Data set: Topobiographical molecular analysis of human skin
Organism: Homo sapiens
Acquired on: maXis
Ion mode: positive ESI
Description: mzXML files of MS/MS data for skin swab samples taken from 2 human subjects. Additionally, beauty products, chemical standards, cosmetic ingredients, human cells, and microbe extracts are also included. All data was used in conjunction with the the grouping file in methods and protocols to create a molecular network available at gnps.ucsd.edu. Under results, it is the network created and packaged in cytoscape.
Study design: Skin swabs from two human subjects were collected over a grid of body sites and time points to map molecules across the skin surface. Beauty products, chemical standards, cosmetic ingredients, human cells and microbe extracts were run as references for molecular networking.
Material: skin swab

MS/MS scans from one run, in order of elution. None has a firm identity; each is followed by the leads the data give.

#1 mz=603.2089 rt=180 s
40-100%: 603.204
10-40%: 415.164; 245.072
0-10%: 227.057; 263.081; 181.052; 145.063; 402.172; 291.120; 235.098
Tentative composition C28H36NaO13+. This scan alone may not settle the call.

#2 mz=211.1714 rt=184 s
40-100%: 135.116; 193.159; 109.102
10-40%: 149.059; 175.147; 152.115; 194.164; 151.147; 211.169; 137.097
Tentative composition C13H23O2+. Confidence 0.80.
Peaks: 109.102: C8H13+; 135.116: C10H15+ loss of C3H8O2; 137.097: C9H13O+ loss of C4H10O; 151.147: C11H19+ loss of C2H4O2; 175.147: C13H19+ loss of 2 H2O; 193.159: C13H21O+ loss of H2O; 211.169: precursor

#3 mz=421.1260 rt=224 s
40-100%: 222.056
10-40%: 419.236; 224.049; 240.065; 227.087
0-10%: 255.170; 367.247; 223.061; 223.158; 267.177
Tentative composition C18H26N2NaO4S2+. This scan alone may not settle the call. Confidence 0.60.

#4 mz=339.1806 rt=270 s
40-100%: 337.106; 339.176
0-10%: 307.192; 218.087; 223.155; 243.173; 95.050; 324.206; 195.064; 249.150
Tentative composition C16H28NaO6+. This ion alone may not settle the call. Some main peaks are unassigned, so the spectrum may be mixed.

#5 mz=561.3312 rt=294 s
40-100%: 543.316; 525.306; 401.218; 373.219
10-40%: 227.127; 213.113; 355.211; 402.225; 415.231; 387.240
Tentative composition C28H49O11+.
Peaks: 213.113: C11H17O4+; 227.127: C12H19O4+; 355.211: C19H31O6+; 373.219: C19H33O7+; 387.240: C20H35O7+; 401.218: C20H33O8+; 415.231: C21H35O8+; 525.306: C28H45O9+ loss of 2 H2O; 543.316: C28H47O10+ loss of H2O

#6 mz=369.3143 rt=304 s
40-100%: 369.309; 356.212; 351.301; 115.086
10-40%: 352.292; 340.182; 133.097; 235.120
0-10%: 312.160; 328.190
Tentative composition C21H41N2O3+. This scan alone may not settle the call.

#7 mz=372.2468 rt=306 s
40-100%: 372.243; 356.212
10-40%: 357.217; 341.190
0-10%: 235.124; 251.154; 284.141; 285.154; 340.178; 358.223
Tentative composition C25H30N3+. Confidence 0.89.
Peaks: 235.124: C16H15N2+; 251.154: C17H19N2+; 284.141: C21H18N+ loss of C4H12N2; 356.212: C24H26N3+ loss of CH4; 372.243: precursor

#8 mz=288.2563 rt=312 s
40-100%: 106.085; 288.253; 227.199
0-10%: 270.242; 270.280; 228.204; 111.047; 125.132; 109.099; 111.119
Tentatively Lauryl diethanolamide, CCCCCCCCCCCC(=O)N(CCO)CCO or a related isomer (C16H33NO3, [M+H]+). Confidence 0.56.
Structure candidates for C16H33NO3 [M+H]+, most likely first: Lauryl diethanolamide, CCCCCCCCCCCC(=O)N(CCO)CCO (0.35); other (0.65)
Peaks: 106.085: C4H12NO2+; 109.099: C8H13+; 125.132: C9H17+; 227.199: C14H27O2+ loss of C2H7NO; 270.242: C16H32NO2+ loss of H2O; 288.253: precursor

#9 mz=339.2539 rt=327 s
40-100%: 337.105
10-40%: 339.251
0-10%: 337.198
Tentative composition C18H36NaO4+. Some main peaks are unassigned, so the spectrum may be mixed.

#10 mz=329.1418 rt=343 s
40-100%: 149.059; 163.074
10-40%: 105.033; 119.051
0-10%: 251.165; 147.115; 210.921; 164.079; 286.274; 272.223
Tentative composition C19H21O5+. Confidence 0.57.
Peaks: 105.033: C7H5O+; 147.115: C11H15+; 149.059: C9H9O2+; 163.074: C10H11O2+

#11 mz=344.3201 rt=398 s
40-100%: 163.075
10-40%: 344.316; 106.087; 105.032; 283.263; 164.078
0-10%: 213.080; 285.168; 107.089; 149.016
Tentative composition C20H42NO3+.

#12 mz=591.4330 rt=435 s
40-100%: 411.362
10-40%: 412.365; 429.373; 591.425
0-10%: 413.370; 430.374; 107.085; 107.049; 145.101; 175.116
Tentatively CCC(CCC(C)C1CCC2C3C(=O)C=C4CC(OC5OC(CO)C(O)C(O)C5O)CCC4(C)C3CCC12C)C(C)C or a related isomer (C35H58O7, [M+H]+). Likely class: Steroids and steroid derivatives. Confidence 0.59.
Structure candidates for C35H58O7 [M+H]+, most likely first: CCC(CCC(C)C1CCC2C3C(=O)C=C4CC(OC5OC(CO)C(O)C(O)C5O)CCC4(C)C3CCC12C)C(C)C (0.59); other (0.41)
Peaks: 411.362: C29H47O+; 429.373: C29H49O2+; 591.425: precursor

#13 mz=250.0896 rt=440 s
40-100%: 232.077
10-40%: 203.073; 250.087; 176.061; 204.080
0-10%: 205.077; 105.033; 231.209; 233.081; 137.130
C16H12NO2+; most likely C16H11NO2 as [M+H]+. No structure assigned. Confidence 0.70.
Peaks: 105.033: C7H5O+; 204.080: C15H10N+ loss of CH2O2; 232.077: C16H10NO+ loss of H2O; 250.087: precursor

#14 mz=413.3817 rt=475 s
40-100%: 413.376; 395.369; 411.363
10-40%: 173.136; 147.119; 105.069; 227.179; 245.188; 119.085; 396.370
Tentative composition C29H49O+.

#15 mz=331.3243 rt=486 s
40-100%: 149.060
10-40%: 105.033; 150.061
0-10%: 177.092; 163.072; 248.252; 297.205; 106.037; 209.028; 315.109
Tentative composition C20H43O3+.

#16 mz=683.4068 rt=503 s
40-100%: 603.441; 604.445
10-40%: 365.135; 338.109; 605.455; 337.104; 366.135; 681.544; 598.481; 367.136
Tentative composition C31H64NaO12S+. This scan alone may not settle the call.
